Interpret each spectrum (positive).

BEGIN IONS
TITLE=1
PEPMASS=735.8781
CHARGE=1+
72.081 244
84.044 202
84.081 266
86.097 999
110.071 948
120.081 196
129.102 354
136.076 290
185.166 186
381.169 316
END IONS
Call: Low-mass fragments fit 136.076 C8H10NO+, 129.102 C6H13N2O+, 120.081 C8H10N+, 110.071 C5H8N3+, 86.097 C5H12N+, 84.081 C5H10N+, 84.044 C4H6NO+, 72.081 C4H10N+. Commonly read as 136.076 (tyrosine immonium), 120.081 (phenylalanine immonium), 110.071 (histidine immonium), though other structures fit. No confident formula. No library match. Observed at 490 s. Collision energy 32.

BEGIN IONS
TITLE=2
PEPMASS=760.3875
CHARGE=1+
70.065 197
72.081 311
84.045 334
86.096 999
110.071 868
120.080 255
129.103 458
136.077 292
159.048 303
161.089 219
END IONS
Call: Low-mass fragments fit 129.103 C6H13N2O+, 110.071 C5H8N3+, 86.096 C5H12N+, 84.045 C4H6NO+, 72.081 C4H10N+, 70.065 C4H8N+. Commonly read as 110.071 (histidine immonium), 86.096 (leucine or isoleucine immonium), 84.045 (glutamate or glutamine fragment), though other structures fit. No confident formula. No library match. Observed at 487 s. Collision energy 32.

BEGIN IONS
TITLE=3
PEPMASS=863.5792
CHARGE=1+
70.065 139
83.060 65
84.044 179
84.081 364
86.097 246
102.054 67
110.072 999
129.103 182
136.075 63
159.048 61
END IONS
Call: Low-mass fragments fit 110.072 C5H8N3+, 86.097 C5H12N+, 84.081 C5H10N+, 84.044 C4H6NO+, 83.060 C4H7N2+, 70.065 C4H8N+. Commonly read as 110.072 (histidine immonium), 86.097 (leucine or isoleucine immonium), 84.081 (lysine or pipecolate immonium), though other structures fit. No confident formula. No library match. The spectrum may be mixed. Observed at 477 s. Collision energy 32.

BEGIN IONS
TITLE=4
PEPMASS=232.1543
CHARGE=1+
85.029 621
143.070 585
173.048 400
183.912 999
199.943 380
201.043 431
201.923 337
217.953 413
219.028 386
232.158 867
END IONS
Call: Low-mass fragments fit 143.070 C7H11O3+, 85.029 C4H5O2+. No confident formula. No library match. The spectrum may be mixed. Observed at 501 s. Collision energy 32.

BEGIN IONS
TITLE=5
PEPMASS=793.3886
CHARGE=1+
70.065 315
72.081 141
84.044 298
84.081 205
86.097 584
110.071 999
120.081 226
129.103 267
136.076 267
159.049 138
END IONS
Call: Low-mass fragments fit 136.076 C8H10NO+, 129.103 C6H13N2O+, 120.081 C8H10N+, 110.071 C5H8N3+, 86.097 C5H12N+, 84.081 C5H10N+, 84.044 C4H6NO+, 72.081 C4H10N+, 70.065 C4H8N+. Commonly read as 136.076 (tyrosine immonium), 120.081 (phenylalanine immonium), 110.071 (histidine immonium), though other structures fit. No confident formula. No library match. Observed at 492 s. Collision energy 32.

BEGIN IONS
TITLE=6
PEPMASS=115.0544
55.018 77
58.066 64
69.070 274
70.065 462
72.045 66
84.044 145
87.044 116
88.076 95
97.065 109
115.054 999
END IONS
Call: No confident formula. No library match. The spectrum may be mixed. Observed at 494 s. Collision energy 32.

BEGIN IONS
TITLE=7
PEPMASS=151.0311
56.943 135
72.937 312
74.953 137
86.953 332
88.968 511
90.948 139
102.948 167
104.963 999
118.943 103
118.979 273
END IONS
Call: Tentative composition C9H8Cl+. Possibly formed in the source. Some main peaks are unassigned, so the spectrum may be mixed. The spectrum may be mixed. Observed at 494 s. Collision energy 32.

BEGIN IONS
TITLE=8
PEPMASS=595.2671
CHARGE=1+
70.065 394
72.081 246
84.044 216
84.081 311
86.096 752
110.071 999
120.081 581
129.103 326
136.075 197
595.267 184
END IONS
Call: Low-mass fragments fit 136.075 C8H10NO+, 120.081 C8H10N+, 110.071 C5H8N3+, 86.096 C5H12N+, 84.081 C5H10N+, 84.044 C4H6NO+, 72.081 C4H10N+, 70.065 C4H8N+. Commonly read as 136.075 (tyrosine immonium), 120.081 (phenylalanine immonium), 110.071 (histidine immonium), though other structures fit. No confident formula. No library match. The spectrum may be mixed. Observed at 491 s. Collision energy 32.

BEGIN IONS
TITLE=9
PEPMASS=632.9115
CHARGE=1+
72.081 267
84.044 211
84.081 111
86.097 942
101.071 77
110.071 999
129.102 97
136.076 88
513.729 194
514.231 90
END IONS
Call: Low-mass fragments fit 129.102 C6H13N2O+, 110.071 C5H8N3+, 101.071 C4H9N2O+, 86.097 C5H12N+, 84.081 C5H10N+, 84.044 C4H6NO+, 72.081 C4H10N+. Commonly read as 110.071 (histidine immonium), 86.097 (leucine or isoleucine immonium), 84.044 (glutamate or glutamine fragment), though other structures fit. No confident formula. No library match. The spectrum may be mixed. Observed at 500 s. Collision energy 32.

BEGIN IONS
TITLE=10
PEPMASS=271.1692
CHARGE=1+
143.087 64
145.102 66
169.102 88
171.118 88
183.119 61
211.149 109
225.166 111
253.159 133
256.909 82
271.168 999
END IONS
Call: Precursor loses H2O to 253.159, C2H4O2 to 211.149. No confident formula. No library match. The spectrum may be mixed. Observed at 502 s. Collision energy 32.

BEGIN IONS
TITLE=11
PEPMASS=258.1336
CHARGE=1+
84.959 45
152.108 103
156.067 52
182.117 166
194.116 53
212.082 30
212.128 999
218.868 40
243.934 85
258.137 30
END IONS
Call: Tentative composition C12H20NO5+. The call may need more than this one scan. Observed at 483 s. Collision energy 32.
Fragment ions: 152.108: C9H14NO+ | 182.117: C10H16NO2+ | 212.128: C11H18NO3+ | 258.137: C12H20NO5+ (precursor)

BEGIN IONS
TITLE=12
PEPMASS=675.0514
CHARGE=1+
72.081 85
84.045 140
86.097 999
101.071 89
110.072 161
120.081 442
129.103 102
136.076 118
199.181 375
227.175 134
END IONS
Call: Low-mass fragments fit 136.076 C8H10NO+, 129.103 C6H13N2O+, 120.081 C8H10N+, 110.072 C5H8N3+, 101.071 C4H9N2O+, 86.097 C5H12N+, 84.045 C4H6NO+, 72.081 C4H10N+. Commonly read as 120.081 (phenylalanine immonium), 110.072 (histidine immonium), 86.097 (leucine or isoleucine immonium), though other structures fit. No confident formula. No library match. The spectrum may be mixed. Observed at 488 s. Collision energy 32.

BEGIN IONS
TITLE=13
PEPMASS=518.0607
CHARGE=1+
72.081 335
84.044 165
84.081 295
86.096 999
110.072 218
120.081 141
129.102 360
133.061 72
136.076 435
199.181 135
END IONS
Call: Low-mass fragments fit 136.076 C8H10NO+, 129.102 C6H13N2O+, 120.081 C8H10N+, 110.072 C5H8N3+, 86.096 C5H12N+, 84.081 C5H10N+, 84.044 C4H6NO+, 72.081 C4H10N+. Commonly read as 136.076 (tyrosine immonium), 110.072 (histidine immonium), 86.096 (leucine or isoleucine immonium), though other structures fit. No confident formula. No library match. The spectrum may be mixed. Observed at 491 s. Collision energy 32.

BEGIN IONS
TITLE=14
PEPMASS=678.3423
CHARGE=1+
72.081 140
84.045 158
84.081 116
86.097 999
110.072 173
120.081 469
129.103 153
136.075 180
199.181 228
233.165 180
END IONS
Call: Low-mass fragments fit 136.075 C8H10NO+, 129.103 C6H13N2O+, 120.081 C8H10N+, 110.072 C5H8N3+, 86.097 C5H12N+, 84.081 C5H10N+, 84.045 C4H6NO+, 72.081 C4H10N+. Commonly read as 136.075 (tyrosine immonium), 120.081 (phenylalanine immonium), 110.072 (histidine immonium), though other structures fit. No confident formula. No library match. The spectrum may be mixed. Observed at 488 s. Collision energy 32.

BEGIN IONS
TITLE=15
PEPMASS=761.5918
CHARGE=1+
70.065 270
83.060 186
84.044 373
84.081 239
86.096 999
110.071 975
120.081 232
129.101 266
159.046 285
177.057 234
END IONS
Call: Low-mass fragments fit 120.081 C8H10N+, 110.071 C5H8N3+, 86.096 C5H12N+, 84.081 C5H10N+, 84.044 C4H6NO+, 83.060 C4H7N2+, 70.065 C4H8N+. Commonly read as 120.081 (phenylalanine immonium), 110.071 (histidine immonium), 86.096 (leucine or isoleucine immonium), though other structures fit. No confident formula. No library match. The spectrum may be mixed. Observed at 498 s. Collision energy 32.

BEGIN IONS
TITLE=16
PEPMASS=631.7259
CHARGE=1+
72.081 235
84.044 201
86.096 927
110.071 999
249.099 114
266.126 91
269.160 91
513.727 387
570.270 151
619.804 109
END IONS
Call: Low-mass fragments fit 110.071 C5H8N3+, 86.096 C5H12N+, 84.044 C4H6NO+, 72.081 C4H10N+. Commonly read as 110.071 (histidine immonium), 86.096 (leucine or isoleucine immonium), 84.044 (glutamate or glutamine fragment), though other structures fit. No confident formula. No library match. The spectrum may be mixed. Observed at 492 s. Collision energy 32.

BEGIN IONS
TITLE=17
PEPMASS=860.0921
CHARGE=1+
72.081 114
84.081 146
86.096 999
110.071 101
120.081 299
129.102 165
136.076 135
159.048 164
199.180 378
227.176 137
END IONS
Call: Low-mass fragments fit 136.076 C8H10NO+, 120.081 C8H10N+, 110.071 C5H8N3+, 86.096 C5H12N+, 84.081 C5H10N+, 72.081 C4H10N+. Commonly read as 120.081 (phenylalanine immonium), 86.096 (leucine or isoleucine immonium), though other structures fit. No confident formula. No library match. The spectrum may be mixed. Observed at 490 s. Collision energy 32.

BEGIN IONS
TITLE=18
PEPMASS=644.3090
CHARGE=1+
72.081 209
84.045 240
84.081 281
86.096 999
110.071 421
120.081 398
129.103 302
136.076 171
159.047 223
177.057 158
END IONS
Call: Low-mass fragments fit 136.076 C8H10NO+, 129.103 C6H13N2O+, 120.081 C8H10N+, 86.096 C5H12N+, 84.081 C5H10N+, 84.045 C4H6NO+, 72.081 C4H10N+. Commonly read as 136.076 (tyrosine immonium), 120.081 (phenylalanine immonium), 86.096 (leucine or isoleucine immonium), though other structures fit. No confident formula. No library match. Observed at 493 s. Collision energy 32.

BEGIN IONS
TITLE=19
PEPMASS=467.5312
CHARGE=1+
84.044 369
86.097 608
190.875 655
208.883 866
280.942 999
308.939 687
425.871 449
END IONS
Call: Reads as inorganic or metal-containing ion. Observed at 494 s. Collision energy 32.

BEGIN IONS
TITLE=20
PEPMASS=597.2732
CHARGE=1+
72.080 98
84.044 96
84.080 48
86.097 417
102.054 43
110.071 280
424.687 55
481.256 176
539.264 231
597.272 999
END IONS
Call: Low-mass fragments fit 110.071 C5H8N3+, 86.097 C5H12N+, 84.044 C4H6NO+, 72.080 C4H10N+. Commonly read as 110.071 (histidine immonium), 86.097 (leucine or isoleucine immonium), 84.044 (glutamate or glutamine fragment), though other structures fit. No confident formula. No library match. Observed at 505 s. Collision energy 32.

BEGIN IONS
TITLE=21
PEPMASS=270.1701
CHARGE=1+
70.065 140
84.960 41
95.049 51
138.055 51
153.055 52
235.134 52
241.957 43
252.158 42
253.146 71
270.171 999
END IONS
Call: Tentative composition C14H24NO4+. Observed at 497 s. Collision energy 32.
Fragment ions: 70.065: C4H8N+ | 95.049: C6H7O+ | 138.055: C7H8NO2+ | 153.055: C8H9O3+ | 235.134: C14H19O3+ | 270.171: C14H24NO4+ (precursor)

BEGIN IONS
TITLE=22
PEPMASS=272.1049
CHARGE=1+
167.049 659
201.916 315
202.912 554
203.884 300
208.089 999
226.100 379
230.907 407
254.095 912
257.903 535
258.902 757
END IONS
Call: Precursor loses H2O to 254.095, CH2O2 to 226.100, CH2O2 + H2O to 208.089. No confident formula. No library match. Observed at 496 s. Collision energy 32.

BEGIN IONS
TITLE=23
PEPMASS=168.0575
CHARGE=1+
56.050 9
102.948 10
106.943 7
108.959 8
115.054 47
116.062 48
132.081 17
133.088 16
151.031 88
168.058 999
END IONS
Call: C9H11ClN+; most likely C9H10ClN as [M+H]+. No structure assigned. Observed at 492 s. Collision energy 32.
Fragment ions: 56.050: C3H6N+ | 116.062: C9H8+• | 132.081: C9H10N+ | 151.031: C9H8Cl+ | 168.058: C9H11ClN+ (precursor)

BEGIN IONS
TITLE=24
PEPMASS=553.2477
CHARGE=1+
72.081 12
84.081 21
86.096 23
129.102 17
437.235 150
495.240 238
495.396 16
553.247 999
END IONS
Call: Low-mass fragments fit 129.102 C6H13N2O+, 86.096 C5H12N+, 84.081 C5H10N+. No confident formula. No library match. Observed at 486 s. Collision energy 32.

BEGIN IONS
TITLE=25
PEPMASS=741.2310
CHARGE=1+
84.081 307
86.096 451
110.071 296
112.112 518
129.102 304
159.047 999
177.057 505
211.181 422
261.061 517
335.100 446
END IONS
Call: Low-mass fragments fit 129.102 C6H13N2O+, 112.112 C7H14N+, 110.071 C5H8N3+, 86.096 C5H12N+, 84.081 C5H10N+. Commonly read as 110.071 (histidine immonium), 86.096 (leucine or isoleucine immonium), 84.081 (lysine or pipecolate immonium), though other structures fit. No confident formula. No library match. The spectrum may be mixed. Observed at 493 s. Collision energy 32.

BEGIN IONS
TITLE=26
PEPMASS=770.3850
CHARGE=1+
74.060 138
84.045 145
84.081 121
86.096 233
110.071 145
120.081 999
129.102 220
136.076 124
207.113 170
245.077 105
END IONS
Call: Low-mass fragments fit 136.076 C8H10NO+, 129.102 C6H13N2O+, 120.081 C8H10N+, 110.071 C5H8N3+, 86.096 C5H12N+, 84.081 C5H10N+, 84.045 C4H6NO+, 74.060 C3H8NO+. Commonly read as 120.081 (phenylalanine immonium), 86.096 (leucine or isoleucine immonium), though other structures fit. No confident formula. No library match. The spectrum may be mixed. Observed at 491 s. Collision energy 32.

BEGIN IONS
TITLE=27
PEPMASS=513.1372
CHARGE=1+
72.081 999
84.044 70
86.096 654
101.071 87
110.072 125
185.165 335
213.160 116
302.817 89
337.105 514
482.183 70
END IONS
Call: Precursor loses C6H8O6 to 337.105. Low-mass fragments fit 101.071 C4H9N2O+, 86.096 C5H12N+, 84.044 C4H6NO+, 72.081 C4H10N+. Commonly read as 86.096 (leucine or isoleucine immonium), though other structures fit. No confident formula. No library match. Observed at 500 s. Collision energy 32.

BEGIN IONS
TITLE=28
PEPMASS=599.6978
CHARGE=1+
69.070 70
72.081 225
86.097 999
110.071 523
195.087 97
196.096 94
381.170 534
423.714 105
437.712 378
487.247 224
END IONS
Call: Low-mass fragments fit 110.071 C5H8N3+, 86.097 C5H12N+, 72.081 C4H10N+, 69.070 C5H9+. Commonly read as 110.071 (histidine immonium), 86.097 (leucine or isoleucine immonium), though other structures fit. No confident formula. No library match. The spectrum may be mixed. Observed at 507 s. Collision energy 32.

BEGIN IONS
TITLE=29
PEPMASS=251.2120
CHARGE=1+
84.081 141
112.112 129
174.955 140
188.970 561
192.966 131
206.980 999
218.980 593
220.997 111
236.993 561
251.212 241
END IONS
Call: Low-mass fragments fit 112.112 C7H14N+. No confident formula. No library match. The spectrum may be mixed. Observed at 483 s. Collision energy 32.

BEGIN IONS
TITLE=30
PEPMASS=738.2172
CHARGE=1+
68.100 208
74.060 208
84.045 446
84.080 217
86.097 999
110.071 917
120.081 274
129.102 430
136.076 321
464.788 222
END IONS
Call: Low-mass fragments fit 136.076 C8H10NO+, 129.102 C6H13N2O+, 120.081 C8H10N+, 110.071 C5H8N3+, 86.097 C5H12N+, 84.080 C5H10N+, 84.045 C4H6NO+, 74.060 C3H8NO+. Commonly read as 136.076 (tyrosine immonium), 120.081 (phenylalanine immonium), 110.071 (histidine immonium), though other structures fit. No confident formula. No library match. Observed at 488 s. Collision energy 32.

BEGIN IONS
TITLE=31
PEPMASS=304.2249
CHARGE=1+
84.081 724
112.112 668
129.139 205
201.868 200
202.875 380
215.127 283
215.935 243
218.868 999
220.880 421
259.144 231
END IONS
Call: Low-mass fragments fit 129.139 C7H17N2+, 112.112 C7H14N+, 84.081 C5H10N+. Commonly read as 84.081 (lysine or pipecolate immonium), though other structures fit. No confident formula. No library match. Observed at 487 s. Collision energy 32.

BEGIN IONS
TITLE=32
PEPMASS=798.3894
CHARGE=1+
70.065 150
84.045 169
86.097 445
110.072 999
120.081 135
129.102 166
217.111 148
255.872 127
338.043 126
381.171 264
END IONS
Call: Low-mass fragments fit 120.081 C8H10N+, 110.072 C5H8N3+, 86.097 C5H12N+, 84.045 C4H6NO+, 70.065 C4H8N+. Commonly read as 110.072 (histidine immonium), 86.097 (leucine or isoleucine immonium), 84.045 (glutamate or glutamine fragment), though other structures fit. No confident formula. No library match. Observed at 507 s. Collision energy 32.

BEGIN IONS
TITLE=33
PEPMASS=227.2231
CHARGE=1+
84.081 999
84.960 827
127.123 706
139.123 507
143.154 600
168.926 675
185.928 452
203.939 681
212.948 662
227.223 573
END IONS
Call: Tentative composition C12H27N4+. The spectrum may be mixed. Observed at 481 s. Collision energy 32.

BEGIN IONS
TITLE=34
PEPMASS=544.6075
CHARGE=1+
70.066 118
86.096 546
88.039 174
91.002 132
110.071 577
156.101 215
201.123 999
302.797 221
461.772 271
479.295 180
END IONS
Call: Low-mass fragments fit 110.071 C5H8N3+, 88.039 C3H6NO2+, 86.096 C5H12N+, 70.066 C4H8N+. Commonly read as 110.071 (histidine immonium), 86.096 (leucine or isoleucine immonium), though other structures fit. No confident formula. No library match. Observed at 477 s. Collision energy 32.

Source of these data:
Sample origin: Homo sapiens
Mass spectrometer: Thermo Q Exactive HF-X Orbitrap
Preparation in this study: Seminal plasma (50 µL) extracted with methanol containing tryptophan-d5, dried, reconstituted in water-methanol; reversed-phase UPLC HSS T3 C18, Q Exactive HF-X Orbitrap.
Run details: birth outcome: Not-live birth; material: seminal plasma; clinical group: low semen quality; chromatography: Reversed phase; Acquity UPLC HSS T3 C18 (100 x 2.1mm, 1.8um)
Dataset: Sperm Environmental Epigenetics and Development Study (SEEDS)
